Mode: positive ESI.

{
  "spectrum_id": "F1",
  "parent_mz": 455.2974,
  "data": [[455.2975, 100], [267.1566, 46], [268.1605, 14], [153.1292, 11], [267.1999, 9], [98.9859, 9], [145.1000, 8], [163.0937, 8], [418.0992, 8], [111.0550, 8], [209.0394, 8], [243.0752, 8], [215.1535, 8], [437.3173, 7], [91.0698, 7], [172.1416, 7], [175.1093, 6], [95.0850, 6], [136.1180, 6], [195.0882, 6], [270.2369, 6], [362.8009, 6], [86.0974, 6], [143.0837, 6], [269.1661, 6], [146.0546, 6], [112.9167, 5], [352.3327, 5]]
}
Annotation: Low-mass fragments fit 111.0550 C5H7N2O+, 86.0974 C5H12N+. Observed at 7.4 min.

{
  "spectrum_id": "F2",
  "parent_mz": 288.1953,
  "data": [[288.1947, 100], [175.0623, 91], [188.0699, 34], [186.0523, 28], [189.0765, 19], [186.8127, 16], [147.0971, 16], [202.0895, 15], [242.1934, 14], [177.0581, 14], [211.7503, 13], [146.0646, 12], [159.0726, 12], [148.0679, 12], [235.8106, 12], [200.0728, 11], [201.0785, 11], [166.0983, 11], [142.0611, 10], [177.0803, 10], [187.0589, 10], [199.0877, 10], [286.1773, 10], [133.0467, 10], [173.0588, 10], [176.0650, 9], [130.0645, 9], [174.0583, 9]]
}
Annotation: The ion is C18H26NO2+. Observed at 7.7 min.

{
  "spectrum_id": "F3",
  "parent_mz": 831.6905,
  "data": [[184.0739, 100, "C5H15NO4P+"], [185.0810, 13, "C9H13O4+"], [831.6937, 11, "C47H96N2O7P+ (precursor)"], [344.0804, 11], [396.9936, 10], [536.9207, 9], [308.2926, 9, "C20H38NO+"], [567.5764, 8], [689.6696, 8], [681.0363, 8], [272.1035, 8, "C12H19NO4P+"], [472.3295, 8], [577.5175, 7], [232.1315, 7, "C14H18NO2+"], [256.9547, 7], [260.1575, 7], [630.6170, 7, "C42H80NO2+"], [398.2858, 7], [425.3954, 6, "C27H53O3+"], [433.2996, 6], [829.5516, 6], [584.0182, 6], [688.6134, 6], [820.4618, 6], [479.2323, 6], [609.2903, 6], [650.6413, 6], [694.6066, 6, "C39H85NO6P+"]]
}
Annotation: Best ion formula, uncertain: C47H96N2O7P+. Observed at 7.7 min.

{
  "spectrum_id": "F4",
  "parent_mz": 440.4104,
  "data": [[283.2636, 100, "C18H35O2+"], [340.3201, 66, "C21H42NO2+"], [102.0926, 47, "C5H12NO+"], [440.4141, 28, "C27H54NO3+ (precursor)"], [284.2689, 22], [85.0658, 20, "C5H9O+"], [107.0859, 20, "C8H11+"], [300.2911, 20, "C18H38NO2+"], [84.0786, 17], [124.0816, 17], [84.0914, 16], [321.2167, 16], [340.4023, 16], [341.3822, 15], [161.1827, 15], [260.1505, 15], [343.2321, 14], [341.3270, 14], [142.9436, 14], [342.3283, 14], [396.1100, 13], [415.3563, 13], [251.7329, 13], [216.9711, 12], [164.9344, 12], [252.9201, 12], [327.3090, 12], [266.9564, 11]]
}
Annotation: Best ion formula, uncertain: C27H54NO3+. (p = 0.60). Observed at 7.7 min.

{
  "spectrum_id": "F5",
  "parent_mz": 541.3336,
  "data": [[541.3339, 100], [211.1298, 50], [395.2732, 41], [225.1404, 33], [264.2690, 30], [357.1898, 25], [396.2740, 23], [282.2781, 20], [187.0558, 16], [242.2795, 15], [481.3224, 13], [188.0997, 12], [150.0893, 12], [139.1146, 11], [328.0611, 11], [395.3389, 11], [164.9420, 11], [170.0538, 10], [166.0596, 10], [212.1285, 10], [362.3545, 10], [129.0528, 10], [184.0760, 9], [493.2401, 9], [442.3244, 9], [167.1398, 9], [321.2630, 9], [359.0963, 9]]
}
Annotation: Best ion formula, uncertain: C27H50NaO9+. A better scan would help confirm this. Observed at 7.8 min.

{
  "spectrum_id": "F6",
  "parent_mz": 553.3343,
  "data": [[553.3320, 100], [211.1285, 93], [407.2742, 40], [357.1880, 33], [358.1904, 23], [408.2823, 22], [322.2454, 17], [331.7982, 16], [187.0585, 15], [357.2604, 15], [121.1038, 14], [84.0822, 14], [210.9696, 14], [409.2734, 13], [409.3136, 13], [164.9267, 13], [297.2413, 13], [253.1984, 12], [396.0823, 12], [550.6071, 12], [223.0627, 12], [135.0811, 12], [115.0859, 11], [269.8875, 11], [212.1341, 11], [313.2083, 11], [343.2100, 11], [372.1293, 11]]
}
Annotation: Losses from the precursor: C6H10O4 to 407.2742. Low-mass fragments fit 115.0859 C5H11N2O+. Observed at 7.8 min.

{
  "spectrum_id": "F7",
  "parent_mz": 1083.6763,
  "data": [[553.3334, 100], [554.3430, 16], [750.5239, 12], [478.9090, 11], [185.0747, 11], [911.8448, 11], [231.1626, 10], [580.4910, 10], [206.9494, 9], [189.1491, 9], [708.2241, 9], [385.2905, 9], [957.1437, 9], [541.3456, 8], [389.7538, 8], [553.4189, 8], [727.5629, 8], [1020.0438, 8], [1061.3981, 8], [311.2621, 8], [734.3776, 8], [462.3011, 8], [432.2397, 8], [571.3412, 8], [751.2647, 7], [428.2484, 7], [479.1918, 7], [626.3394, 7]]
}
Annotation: The ion is C56H100NaO18+. Another ion of the same compound would help confirm this. Some main peaks are unassigned, so the spectrum may be mixed. Observed at 7.8 min.

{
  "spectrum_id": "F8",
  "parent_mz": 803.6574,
  "data": [[184.0755, 100, "C12H10NO+"], [185.0741, 13], [803.6519, 12], [685.4352, 10], [86.0975, 10, "C5H12N+"], [104.1056, 9], [577.5206, 9, "C37H69O4+"], [414.3316, 9], [487.1617, 9], [187.2417, 9], [552.2551, 9], [617.4955, 9, "C35H70O6P+"], [260.1728, 9], [177.1115, 8], [515.3351, 8], [735.6172, 8, "C44H84N2O4P+"], [256.9731, 8], [365.2662, 8], [689.6596, 8], [561.5197, 8], [343.2208, 7], [575.3135, 7], [709.4678, 7], [81.0693, 7, "C6H9+"], [171.1390, 7, "C10H19O2+"], [790.5927, 7], [481.3133, 7], [553.3253, 7]]
}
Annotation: Best ion formula, uncertain: C45H92N2O7P+. Observed at 7.8 min.

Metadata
Study organism: Homo sapiens
Mass spectrometer: maXis
Preparation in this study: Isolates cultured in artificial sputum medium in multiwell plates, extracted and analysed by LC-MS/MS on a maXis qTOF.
This injection: material: culture; medium: artificial sputum medium
Study: CF Strains ASM Media
Repository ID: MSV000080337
